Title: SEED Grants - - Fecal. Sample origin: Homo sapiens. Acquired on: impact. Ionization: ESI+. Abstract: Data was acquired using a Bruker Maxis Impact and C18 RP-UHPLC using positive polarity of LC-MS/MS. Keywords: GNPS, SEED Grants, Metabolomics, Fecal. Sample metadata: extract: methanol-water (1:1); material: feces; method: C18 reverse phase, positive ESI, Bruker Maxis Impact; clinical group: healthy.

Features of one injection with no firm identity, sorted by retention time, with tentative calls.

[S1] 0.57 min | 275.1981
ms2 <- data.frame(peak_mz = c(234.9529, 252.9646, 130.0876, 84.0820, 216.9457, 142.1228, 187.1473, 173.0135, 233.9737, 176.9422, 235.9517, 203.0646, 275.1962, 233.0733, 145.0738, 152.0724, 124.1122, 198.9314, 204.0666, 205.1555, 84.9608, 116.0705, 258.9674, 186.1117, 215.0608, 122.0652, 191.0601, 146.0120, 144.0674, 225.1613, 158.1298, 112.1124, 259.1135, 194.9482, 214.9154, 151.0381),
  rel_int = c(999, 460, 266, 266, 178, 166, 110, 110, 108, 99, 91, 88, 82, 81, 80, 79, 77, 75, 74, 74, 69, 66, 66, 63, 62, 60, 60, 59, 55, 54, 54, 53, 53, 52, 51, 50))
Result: Ion formula probably C13H27N2O4+. A better scan would help confirm this. Some main peaks are unassigned, so the spectrum may be mixed.

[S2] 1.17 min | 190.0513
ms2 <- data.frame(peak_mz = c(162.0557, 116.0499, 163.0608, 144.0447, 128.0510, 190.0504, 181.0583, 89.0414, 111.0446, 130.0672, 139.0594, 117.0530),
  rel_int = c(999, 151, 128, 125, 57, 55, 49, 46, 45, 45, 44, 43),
  annotation = c("C9H8NO2+ (CO lost)", "C8H6N+ (C2H2O3 lost)", NA, "C9H6NO+ (CH2O2 lost)", "C9H6N+ (CH2O3 lost)", "C10H8NO3+ (precursor)", NA, NA, NA, NA, NA, NA))
Result: [M+H]+ of C10H7NO3, probably Kynurenic acid, O=C(O)c1cc(=O)c2ccccc2[nH]1. Likely class: Quinolines and derivatives. Estimated probability 0.78.
Candidates for C10H7NO3 [M+H]+, with the chance of each: Kynurenic acid, O=C(O)c1cc(=O)c2ccccc2[nH]1: 78% | 8-hydroxy-2-quinolinecarboxylic acid, O=C(O)c1ccc2cccc(O)c2n1: 5% | other: 17%

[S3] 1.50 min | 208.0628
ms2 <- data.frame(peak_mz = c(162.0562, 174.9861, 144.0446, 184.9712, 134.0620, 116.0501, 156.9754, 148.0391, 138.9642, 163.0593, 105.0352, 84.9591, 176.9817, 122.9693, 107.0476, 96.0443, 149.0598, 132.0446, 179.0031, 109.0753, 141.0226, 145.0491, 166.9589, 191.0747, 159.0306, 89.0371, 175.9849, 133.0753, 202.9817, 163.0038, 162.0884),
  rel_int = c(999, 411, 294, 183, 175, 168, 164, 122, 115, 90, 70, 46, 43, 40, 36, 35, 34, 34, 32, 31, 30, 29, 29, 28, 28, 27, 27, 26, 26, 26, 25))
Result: Likely calcium adduct ion: CaC7H15NO2Na+. Estimated probability 0.70.

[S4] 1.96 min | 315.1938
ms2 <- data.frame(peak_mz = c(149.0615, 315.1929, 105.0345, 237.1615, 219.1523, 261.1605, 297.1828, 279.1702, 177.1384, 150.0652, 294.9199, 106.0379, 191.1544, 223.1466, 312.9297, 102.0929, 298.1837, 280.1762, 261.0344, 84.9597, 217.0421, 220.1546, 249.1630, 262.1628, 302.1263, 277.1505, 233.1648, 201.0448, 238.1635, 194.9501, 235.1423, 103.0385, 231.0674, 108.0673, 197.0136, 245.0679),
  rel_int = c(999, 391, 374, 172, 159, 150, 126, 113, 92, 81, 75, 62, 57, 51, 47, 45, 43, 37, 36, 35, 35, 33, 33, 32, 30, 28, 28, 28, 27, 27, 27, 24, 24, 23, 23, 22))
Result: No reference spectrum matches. Formula candidates: C15H27N2O5+ 0.23. Mass differences fit H2O to 297.1828, 2 H2O to 279.1702, 3 H2O to 261.1605.

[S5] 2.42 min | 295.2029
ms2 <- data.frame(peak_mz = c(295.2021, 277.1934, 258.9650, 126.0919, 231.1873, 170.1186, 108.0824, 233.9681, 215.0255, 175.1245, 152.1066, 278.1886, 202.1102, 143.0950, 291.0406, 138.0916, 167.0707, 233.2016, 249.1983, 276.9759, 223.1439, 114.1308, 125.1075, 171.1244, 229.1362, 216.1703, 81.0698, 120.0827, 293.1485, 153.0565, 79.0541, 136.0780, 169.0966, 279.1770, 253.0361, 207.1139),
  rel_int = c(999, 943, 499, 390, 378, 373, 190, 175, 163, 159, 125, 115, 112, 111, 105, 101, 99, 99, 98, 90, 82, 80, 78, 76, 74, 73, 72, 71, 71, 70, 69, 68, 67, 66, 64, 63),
  annotation = c("C16H27N2O3+ (precursor)", "C16H25N2O2+ (H2O lost)", NA, "C7H12NO+", "C15H23N2+ (CH2O2 + H2O lost)", "C9H16NO2+", "C7H10N+", NA, NA, "C11H15N2+", "C9H14NO+", NA, NA, NA, NA, "C8H12NO+", "C9H11O3+", "C15H25N2+ (CH2O3 lost)", "C15H25N2O+ (CH2O2 lost)", NA, "C12H19N2O2+ (C4H8O lost)", NA, "C7H13N2+", NA, "C14H17N2O+ (C2H10O2 lost)", NA, "C6H9+", "C8H10N+", NA, "C8H9O3+", "C6H7+", NA, "C8H13N2O2+", NA, NA, "C11H15N2O2+ (C5H12O lost)"))
Result: Ion formula probably C16H27N2O3+. Estimated probability 0.55.

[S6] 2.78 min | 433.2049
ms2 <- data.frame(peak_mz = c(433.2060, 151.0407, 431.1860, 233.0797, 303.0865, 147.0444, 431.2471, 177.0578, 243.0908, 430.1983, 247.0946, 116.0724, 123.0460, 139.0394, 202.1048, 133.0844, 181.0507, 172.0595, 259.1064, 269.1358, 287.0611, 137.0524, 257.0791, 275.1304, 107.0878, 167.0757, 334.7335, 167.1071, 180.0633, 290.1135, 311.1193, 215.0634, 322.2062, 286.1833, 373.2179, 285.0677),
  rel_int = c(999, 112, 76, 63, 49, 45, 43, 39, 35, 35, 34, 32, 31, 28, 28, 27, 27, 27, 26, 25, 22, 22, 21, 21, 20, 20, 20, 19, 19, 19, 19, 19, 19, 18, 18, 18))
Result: Ion formula probably C18H34NaO10+. This ion alone may not settle the call.

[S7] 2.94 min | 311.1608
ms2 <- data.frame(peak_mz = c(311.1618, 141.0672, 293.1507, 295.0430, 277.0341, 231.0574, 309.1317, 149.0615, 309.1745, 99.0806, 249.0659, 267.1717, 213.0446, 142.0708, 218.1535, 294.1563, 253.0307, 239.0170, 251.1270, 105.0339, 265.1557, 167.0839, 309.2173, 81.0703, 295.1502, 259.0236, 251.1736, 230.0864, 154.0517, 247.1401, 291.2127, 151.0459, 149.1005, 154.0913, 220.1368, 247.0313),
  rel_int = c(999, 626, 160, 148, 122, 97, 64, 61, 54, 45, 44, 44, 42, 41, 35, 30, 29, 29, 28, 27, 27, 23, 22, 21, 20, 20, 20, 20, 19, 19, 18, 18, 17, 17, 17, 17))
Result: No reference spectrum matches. Formula candidates: C15H23N2O5+ 0.65; C13H28O6P+ 0.28. If right, neutral C15H22N2O5, [M+H]+. If C15H23N2O5+: fragments: 293.1507 C15H21N2O4+, 267.1717 C14H23N2O3+, 265.1557 C14H21N2O3+, 251.1270 C14H19O4+, 218.1535 C14H20NO+, 149.0615 C9H9O2+, 141.0672 C6H9N2O2+, 105.0339 C7H5O+, 99.0806 C6H11O+. Mass differences fit H2O to 293.1507.

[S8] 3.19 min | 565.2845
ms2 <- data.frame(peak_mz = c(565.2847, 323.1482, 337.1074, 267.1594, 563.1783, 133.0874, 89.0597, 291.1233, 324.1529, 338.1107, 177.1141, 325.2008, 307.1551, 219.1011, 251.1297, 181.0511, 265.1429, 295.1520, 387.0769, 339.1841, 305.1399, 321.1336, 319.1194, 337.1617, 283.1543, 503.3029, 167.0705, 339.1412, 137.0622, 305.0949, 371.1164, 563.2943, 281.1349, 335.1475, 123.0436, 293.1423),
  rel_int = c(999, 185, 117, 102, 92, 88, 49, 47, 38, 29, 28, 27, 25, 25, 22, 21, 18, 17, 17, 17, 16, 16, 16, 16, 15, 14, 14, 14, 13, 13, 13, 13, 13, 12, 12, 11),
  annotation = c("C24H46NaO13+ (precursor)", NA, "C11H22NaO10+", NA, NA, "C6H13O3+", "C4H9O2+", NA, NA, NA, "C8H17O4+", "C16H30NaO5+", NA, NA, "C14H19O4+", "C9H9O4+", NA, NA, NA, NA, NA, NA, NA, NA, NA, NA, "C9H11O3+", NA, NA, NA, NA, NA, NA, NA, NA, "C16H21O5+"))
Result: Ion formula probably C24H46NaO13+. This ion alone may not settle the call. Estimated probability 0.58.

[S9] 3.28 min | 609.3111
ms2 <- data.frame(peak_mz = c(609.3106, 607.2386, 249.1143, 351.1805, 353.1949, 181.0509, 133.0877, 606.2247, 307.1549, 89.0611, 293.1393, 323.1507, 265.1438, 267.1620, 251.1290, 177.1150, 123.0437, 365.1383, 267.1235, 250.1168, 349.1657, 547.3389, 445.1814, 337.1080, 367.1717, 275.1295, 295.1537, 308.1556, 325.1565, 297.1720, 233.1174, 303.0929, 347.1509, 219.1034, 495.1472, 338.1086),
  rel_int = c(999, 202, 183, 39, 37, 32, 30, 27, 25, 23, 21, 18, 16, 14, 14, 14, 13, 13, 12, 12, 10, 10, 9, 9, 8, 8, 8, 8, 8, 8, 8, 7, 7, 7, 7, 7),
  annotation = c("C26H50NaO14+ (precursor)", NA, "C14H17O4+", NA, "C17H30NaO6+", "C9H9O4+", "C6H13O3+", NA, NA, "C4H9O2+", NA, NA, NA, "C15H23O4+", "C14H19O4+", NA, NA, "C13H26NaO10+", NA, NA, NA, NA, NA, "C11H22NaO10+", NA, "C16H19O4+", NA, NA, NA, NA, NA, NA, NA, NA, NA, NA))
Result: Likely formula C26H50O14 ([M+Na]+, ion C26H50NaO14+). This ion alone may not settle the call. Estimated probability 0.86.

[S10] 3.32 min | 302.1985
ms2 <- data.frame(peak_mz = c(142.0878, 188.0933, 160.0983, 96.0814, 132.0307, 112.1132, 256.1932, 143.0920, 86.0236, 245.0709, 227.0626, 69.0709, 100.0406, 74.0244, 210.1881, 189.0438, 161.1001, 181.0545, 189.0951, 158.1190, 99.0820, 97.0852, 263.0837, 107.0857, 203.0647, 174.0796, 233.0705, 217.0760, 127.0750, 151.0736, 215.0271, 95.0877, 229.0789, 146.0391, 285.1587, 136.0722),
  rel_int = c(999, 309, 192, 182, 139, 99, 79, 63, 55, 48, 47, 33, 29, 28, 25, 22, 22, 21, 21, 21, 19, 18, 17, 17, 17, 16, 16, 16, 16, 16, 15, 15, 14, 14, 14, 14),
  annotation = c("C7H12NO2+", "C8H14NO4+", "C7H14NO3+", "C6H10N+", "C4H6NO4+", "C7H14N+", "C14H26NO3+ (CH2O2 lost)", NA, "C3H4NO2+", NA, NA, NA, NA, NA, NA, NA, NA, NA, NA, NA, NA, NA, NA, NA, NA, NA, NA, NA, NA, NA, NA, NA, NA, NA, NA, NA))
Result: Likely formula C15H27NO5 ([M+H]+, ion C15H28NO5+). Likely class: Carboxylic acids and derivatives. A better scan would help confirm this. Estimated probability 0.92.

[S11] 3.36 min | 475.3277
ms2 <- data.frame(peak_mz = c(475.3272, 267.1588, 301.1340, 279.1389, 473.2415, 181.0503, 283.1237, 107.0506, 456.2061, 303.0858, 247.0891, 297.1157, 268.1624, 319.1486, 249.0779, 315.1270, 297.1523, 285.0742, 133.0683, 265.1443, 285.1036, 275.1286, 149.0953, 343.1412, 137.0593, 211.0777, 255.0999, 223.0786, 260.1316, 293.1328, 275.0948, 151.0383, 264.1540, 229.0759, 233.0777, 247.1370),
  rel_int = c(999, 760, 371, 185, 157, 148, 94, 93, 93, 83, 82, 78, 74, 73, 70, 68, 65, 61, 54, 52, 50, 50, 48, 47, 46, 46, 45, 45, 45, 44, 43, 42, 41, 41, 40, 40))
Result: Ion formula probably C24H44N4NaO4+. This ion alone may not settle the call.

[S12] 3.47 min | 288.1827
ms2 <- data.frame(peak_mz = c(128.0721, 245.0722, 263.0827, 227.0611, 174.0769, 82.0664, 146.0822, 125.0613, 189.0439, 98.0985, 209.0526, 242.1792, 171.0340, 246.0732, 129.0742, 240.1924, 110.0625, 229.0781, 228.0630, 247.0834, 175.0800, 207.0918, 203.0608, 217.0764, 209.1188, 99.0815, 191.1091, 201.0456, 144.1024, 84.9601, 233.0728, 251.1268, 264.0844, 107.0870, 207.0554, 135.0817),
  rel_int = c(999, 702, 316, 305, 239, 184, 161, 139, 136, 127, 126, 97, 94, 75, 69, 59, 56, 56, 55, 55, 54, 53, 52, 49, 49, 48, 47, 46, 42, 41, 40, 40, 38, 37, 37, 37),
  annotation = c("C6H10NO2+", NA, NA, NA, "C7H12NO4+", "C5H8N+", "C6H12NO3+", "C7H9O2+", NA, "C6H12N+", NA, NA, NA, NA, NA, NA, NA, NA, NA, NA, NA, NA, NA, NA, "C12H17O3+ (C2H9NO2 lost)", "C6H11O+", "C12H15O2+ (C2H11NO3 lost)", NA, "C7H14NO2+", NA, NA, NA, NA, NA, NA, NA))
Result: Ion formula probably C14H26NO5+. Estimated probability 0.53.

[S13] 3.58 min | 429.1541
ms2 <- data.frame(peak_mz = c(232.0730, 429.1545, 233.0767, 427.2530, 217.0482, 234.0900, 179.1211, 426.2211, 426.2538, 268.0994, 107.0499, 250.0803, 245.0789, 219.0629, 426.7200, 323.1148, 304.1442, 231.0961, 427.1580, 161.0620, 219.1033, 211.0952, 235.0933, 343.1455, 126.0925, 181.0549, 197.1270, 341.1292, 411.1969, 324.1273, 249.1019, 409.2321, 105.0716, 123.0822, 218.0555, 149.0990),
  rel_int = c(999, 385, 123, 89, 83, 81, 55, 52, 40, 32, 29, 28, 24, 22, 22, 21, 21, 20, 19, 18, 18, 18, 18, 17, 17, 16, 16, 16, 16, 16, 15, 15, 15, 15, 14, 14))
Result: Tentatively COc1cc(C(O)C(CO)Oc2c(OC)cc(C=CCO)cc2OC)ccc1O (C21H26O8, [M+Na]+). Estimated probability 0.55.
Candidates for C21H26O8 [M+Na]+, with the chance of each: COc1cc(C(O)C(CO)Oc2c(OC)cc(C=CCO)cc2OC)ccc1O: 55% | COc1ccc(C(O)C(CO)Oc2c(OC)cc(C=CCO)cc2OC)cc1O: 4% | other: 41%

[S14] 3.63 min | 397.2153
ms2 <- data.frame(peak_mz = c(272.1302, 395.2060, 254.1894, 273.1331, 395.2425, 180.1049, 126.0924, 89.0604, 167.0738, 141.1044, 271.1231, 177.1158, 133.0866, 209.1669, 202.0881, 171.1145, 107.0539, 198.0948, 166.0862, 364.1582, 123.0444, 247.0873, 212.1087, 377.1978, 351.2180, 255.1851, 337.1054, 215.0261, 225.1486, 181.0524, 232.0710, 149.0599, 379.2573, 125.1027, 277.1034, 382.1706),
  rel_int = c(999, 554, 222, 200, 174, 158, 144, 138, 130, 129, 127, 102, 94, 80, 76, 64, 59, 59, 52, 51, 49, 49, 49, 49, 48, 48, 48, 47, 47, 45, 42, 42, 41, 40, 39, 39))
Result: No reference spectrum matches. No confident formula. By mass alone: 141.1044 C7H13N2O+, 89.0604 C4H9O2+.

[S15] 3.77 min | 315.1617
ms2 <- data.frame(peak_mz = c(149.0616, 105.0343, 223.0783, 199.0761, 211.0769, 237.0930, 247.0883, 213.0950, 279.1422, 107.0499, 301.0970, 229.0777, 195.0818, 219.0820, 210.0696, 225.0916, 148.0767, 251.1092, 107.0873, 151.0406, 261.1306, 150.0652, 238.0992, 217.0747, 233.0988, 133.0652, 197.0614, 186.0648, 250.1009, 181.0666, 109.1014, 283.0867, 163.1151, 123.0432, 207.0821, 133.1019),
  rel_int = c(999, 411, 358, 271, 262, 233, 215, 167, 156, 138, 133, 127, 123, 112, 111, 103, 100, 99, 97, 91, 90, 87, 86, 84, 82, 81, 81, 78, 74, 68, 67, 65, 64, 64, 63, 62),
  annotation = c("C9H9O2+", "C7H5O+", NA, "C13H11O2+", "C14H11O2+", "C16H13O2+ (C3H10O2 lost)", NA, NA, NA, "C7H7O+", NA, NA, "C14H11O+", "C16H11O+ (C3H12O3 lost)", NA, "C15H13O2+ (C4H10O2 lost)", NA, "C17H15O2+ (C2H8O2 lost)", "C8H11+", "C8H7O3+", "C19H17O+ (3 H2O lost)", NA, NA, NA, "C17H13O+ (C2H10O3 lost)", "C9H9O+", "C13H9O2+", NA, NA, "C13H9O+", "C8H13+", NA, NA, "C7H7O2+", NA, "C10H13+"))
Result: Likely formula C19H22O4 ([M+H]+, ion C19H23O4+). A better scan would help confirm this. Estimated probability 0.80.
Candidates for C19H22O4 [M+H]+, with the chance of each: Oc1ccc2cc1-c1cc(ccc1O)CCC(O)CC(O)CC2: 31% | other: 69%

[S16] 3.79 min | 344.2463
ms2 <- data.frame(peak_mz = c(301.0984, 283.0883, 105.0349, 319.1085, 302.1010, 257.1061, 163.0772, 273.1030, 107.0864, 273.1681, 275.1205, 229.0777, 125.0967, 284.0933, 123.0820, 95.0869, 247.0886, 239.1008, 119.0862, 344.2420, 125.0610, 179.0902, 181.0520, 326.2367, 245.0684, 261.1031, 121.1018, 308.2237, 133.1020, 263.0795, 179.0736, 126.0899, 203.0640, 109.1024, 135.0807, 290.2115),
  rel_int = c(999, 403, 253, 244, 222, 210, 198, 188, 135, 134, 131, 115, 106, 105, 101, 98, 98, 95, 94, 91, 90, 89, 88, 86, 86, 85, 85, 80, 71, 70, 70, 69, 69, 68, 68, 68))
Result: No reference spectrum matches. No confident formula. By mass alone: 109.1024 C8H13+, 107.0864 C8H11+, 95.0869 C7H11+.
